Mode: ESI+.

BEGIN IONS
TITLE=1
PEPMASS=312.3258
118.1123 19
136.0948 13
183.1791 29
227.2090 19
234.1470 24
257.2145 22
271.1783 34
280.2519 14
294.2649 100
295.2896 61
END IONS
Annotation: Ion formula probably C20H42NO+. A better scan would help confirm this. Much of the strong signal is not assigned to this ion. tR 41.8 min.

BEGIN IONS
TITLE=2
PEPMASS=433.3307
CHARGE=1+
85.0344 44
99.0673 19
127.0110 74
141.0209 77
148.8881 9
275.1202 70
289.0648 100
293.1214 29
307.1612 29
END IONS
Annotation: Ion formula probably C27H45O4+. A better scan would help confirm this. Much of the strong signal is not assigned to this ion. tR 41.0 min.

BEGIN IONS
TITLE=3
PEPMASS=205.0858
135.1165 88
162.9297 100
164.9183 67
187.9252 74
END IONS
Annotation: Likely inorganic or metal-containing ion. A better scan would help confirm this. (p = 0.73). tR 41.8 min.

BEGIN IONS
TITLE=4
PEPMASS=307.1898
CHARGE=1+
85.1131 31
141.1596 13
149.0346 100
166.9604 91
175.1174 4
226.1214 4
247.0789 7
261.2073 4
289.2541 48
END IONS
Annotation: Composition C18H27O4+; not identified further. A better scan would help confirm this. Much of the strong signal is not assigned to this ion. tR 43.4 min.

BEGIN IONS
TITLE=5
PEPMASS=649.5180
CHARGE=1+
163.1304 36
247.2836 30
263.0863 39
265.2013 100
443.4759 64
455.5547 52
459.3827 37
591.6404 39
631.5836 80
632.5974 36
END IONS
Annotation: Ion formula probably C43H69O4+. Much of the strong signal is not assigned to this ion. tR 41.4 min.

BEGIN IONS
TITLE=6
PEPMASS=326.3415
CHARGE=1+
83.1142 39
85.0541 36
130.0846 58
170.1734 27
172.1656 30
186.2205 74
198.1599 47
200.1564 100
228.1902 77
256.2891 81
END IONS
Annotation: Ion formula probably C21H44NO+. Much of the strong signal is not assigned to this ion. tR 43.3 min.

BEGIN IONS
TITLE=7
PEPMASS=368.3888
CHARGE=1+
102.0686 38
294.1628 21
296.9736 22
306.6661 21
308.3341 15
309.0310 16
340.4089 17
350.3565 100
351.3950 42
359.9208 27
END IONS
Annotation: No formula scored well. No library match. tR 42.9 min.

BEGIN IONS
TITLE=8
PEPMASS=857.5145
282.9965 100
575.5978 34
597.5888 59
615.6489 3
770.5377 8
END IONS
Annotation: A weak lead: PI 34:2, C43H79O13P, [M+Na]+. A better scan would help confirm this. (p = 0.69). tR 42.3 min.
Peak assignments: 282.9965: C9H9NaO7P+

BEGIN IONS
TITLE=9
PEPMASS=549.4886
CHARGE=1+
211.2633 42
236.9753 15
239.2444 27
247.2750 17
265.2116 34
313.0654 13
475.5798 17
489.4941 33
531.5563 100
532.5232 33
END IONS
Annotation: Composition C35H65O4+; not identified further. A better scan would help confirm this. Much of the strong signal is not assigned to this ion. tR 39.8 min.

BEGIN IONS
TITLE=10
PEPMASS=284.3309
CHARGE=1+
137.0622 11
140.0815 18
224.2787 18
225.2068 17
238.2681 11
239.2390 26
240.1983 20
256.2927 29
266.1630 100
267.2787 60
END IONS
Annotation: Ion formula probably C19H42N+. Much of the strong signal is not assigned to this ion. tR 40.9 min.

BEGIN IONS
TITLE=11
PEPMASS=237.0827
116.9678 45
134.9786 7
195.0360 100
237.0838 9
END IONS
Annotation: Probably not a sample metabolite as such: calcium adduct ion, CaC8H21O3S+. (p = 0.93). tR 40.0 min.

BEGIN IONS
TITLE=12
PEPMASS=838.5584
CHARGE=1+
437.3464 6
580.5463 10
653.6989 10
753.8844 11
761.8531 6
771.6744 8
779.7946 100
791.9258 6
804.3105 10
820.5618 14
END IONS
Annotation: Ion formula probably C46H81NO10P+. Another ion of the same compound would help confirm this. Much of the strong signal is not assigned to this ion. tR 38.9 min.

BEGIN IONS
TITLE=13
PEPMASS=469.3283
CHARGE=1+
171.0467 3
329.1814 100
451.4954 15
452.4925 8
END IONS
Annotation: Ion formula probably C28H46NaO4+. A better scan would help confirm this. Much of the strong signal is not assigned to this ion. tR 43.7 min.

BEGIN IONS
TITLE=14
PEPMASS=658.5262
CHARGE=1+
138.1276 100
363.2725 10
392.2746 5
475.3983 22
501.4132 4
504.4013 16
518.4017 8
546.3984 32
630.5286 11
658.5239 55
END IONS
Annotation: Fragments with one fitting formula: 138.1276 C9H16N+. Formula candidates: C37H72NO8+ 0.30. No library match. tR 39.4 min.

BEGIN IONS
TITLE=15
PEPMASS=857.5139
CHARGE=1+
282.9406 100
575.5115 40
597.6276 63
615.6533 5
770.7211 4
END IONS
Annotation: Ion formula probably C43H79NaO13P+. Much of the strong signal is not assigned to this ion. tR 41.2 min.

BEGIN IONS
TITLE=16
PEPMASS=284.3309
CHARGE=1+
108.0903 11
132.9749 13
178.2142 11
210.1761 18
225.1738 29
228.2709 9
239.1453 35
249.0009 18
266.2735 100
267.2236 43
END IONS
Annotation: Ion formula probably C19H42N+. Much of the strong signal is not assigned to this ion. tR 39.8 min.

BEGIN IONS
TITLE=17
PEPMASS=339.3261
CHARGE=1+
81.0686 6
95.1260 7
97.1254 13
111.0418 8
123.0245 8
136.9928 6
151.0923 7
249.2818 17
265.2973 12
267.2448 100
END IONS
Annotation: Composition C22H43O2+; not identified further. A better scan would help confirm this. Much of the strong signal is not assigned to this ion. tR 39.7 min.

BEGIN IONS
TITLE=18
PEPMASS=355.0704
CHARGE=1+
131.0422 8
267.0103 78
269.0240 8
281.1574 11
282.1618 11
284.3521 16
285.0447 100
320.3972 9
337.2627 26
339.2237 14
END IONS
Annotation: Likely siloxane background ion. A better scan would help confirm this. (p = 0.93). tR 39.4 min.

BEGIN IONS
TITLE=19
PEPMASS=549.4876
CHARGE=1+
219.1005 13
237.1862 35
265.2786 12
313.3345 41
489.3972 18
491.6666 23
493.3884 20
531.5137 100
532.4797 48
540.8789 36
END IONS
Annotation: Composition C35H65O4+; not identified further. A better scan would help confirm this. Much of the strong signal is not assigned to this ion. tR 40.8 min.

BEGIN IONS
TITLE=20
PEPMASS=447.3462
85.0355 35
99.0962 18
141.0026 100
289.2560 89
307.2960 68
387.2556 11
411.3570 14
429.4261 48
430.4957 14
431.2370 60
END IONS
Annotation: Ion formula probably C28H47O4+. Much of the strong signal is not assigned to this ion. tR 41.4 min.

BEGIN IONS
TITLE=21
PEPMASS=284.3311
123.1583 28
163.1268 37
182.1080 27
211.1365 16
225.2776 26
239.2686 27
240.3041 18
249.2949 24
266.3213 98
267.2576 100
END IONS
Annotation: Ion formula probably C19H42N+. Much of the strong signal is not assigned to this ion. tR 42.0 min.

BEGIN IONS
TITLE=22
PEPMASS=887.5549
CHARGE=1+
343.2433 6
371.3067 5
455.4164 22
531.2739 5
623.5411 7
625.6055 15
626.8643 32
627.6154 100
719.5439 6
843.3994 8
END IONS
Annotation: Ion formula probably C47H82O13P+. The selected precursor is its M+2 isotope peak. tR 42.9 min.

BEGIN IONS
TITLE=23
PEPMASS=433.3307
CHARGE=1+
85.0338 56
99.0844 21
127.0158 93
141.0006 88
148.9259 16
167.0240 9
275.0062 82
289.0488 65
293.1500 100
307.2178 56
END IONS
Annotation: Ion formula probably C27H45O4+. A better scan would help confirm this. Much of the strong signal is not assigned to this ion. tR 40.0 min.

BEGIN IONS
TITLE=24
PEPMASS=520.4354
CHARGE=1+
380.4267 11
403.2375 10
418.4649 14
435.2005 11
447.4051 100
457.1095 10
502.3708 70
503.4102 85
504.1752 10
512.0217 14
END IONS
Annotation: Ion formula probably C32H58NO4+. (p = 0.81). tR 44.2 min.
Peak assignments: 503.4102: C32H55O4+; 447.4051: C29H53NO2+•

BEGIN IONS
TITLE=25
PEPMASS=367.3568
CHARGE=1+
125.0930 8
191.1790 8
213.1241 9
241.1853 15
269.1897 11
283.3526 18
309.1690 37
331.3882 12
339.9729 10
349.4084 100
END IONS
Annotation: Ion formula probably C24H47O2+. Much of the strong signal is not assigned to this ion. tR 39.0 min.

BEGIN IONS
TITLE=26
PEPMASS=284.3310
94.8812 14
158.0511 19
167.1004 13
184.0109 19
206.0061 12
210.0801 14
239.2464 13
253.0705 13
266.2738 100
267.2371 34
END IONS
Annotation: Ion formula probably C19H42N+. Much of the strong signal is not assigned to this ion. tR 38.8 min.

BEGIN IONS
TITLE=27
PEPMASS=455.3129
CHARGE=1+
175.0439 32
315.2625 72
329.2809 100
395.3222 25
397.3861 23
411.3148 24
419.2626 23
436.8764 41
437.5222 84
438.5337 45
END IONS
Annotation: Ion formula probably C27H44NaO4+. Another ion of the same compound would help confirm this. tR 41.6 min.

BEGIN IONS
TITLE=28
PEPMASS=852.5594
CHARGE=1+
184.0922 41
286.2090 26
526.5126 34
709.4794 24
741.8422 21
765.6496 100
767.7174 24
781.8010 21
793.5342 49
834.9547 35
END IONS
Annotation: Ion formula probably C43H83NO13P+. Another ion of the same compound would help confirm this. Much of the strong signal is not assigned to this ion. tR 41.8 min.

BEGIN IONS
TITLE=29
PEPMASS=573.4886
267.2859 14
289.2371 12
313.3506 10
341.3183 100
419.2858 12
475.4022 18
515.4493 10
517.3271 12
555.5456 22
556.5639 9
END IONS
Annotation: Ion formula probably C37H65O4+. A better scan would help confirm this. tR 42.0 min.

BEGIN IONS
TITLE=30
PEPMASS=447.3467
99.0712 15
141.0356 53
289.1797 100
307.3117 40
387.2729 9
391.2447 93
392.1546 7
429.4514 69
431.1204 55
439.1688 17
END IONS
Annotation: Ion formula probably C28H47O4+. Much of the strong signal is not assigned to this ion. tR 40.2 min.

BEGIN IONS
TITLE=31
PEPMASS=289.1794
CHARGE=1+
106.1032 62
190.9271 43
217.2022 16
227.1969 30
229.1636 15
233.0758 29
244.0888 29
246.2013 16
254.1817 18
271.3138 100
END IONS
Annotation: Ion formula probably C18H25O3+. Another ion of the same compound would help confirm this. Much of the strong signal is not assigned to this ion. tR 43.8 min.

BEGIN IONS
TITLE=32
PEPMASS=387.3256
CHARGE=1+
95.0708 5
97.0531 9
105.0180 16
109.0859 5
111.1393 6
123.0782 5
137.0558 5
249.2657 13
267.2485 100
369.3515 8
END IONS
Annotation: Composition C26H43O2+; not identified further. A better scan would help confirm this. Much of the strong signal is not assigned to this ion. tR 42.6 min.

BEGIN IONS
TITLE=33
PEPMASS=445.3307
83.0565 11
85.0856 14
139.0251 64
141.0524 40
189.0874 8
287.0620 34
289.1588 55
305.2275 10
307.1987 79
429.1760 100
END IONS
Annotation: Ion formula probably C28H45O4+. A better scan would help confirm this. Much of the strong signal is not assigned to this ion. tR 42.6 min.

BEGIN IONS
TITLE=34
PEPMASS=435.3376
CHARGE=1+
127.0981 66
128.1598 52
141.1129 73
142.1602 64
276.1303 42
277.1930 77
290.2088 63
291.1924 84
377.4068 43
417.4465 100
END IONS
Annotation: Fragments with one fitting formula: 141.1129 C6H13N4+. No formula scored well. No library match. tR 41.2 min.

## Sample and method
Organism or sample type: Homo sapiens
MS platform: LTQ Orbitrap Velos
Study design: Primary human lung fibroblasts were infected with recombinant MERS coronavirus (icMERS-CoV) or mock-infected, and cells were collected over a 0 to 48 h time course for lipidomics. The design compares infected with time-matched mock cells, with five replicates per condition.
Method: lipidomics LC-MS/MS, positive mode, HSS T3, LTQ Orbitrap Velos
Material: primary lung fibroblasts
Treatment: mock infection (no virus)
Time: 12 h
Project: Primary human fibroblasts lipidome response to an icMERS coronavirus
